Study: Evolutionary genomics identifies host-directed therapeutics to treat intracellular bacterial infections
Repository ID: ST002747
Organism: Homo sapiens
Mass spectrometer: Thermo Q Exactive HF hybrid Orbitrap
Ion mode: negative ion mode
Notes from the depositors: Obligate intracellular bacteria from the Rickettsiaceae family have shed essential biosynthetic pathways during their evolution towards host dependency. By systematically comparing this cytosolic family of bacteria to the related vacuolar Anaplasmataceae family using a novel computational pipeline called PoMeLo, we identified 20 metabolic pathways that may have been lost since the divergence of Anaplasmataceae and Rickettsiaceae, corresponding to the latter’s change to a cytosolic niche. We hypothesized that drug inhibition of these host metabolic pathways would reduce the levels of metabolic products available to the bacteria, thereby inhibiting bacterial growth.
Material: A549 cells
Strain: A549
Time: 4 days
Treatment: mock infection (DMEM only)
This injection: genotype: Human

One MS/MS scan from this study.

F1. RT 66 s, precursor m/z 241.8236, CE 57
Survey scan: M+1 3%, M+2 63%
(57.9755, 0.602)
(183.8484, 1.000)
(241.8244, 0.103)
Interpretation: Reads as inorganic or metal-containing ion. This scan alone may not settle the call.
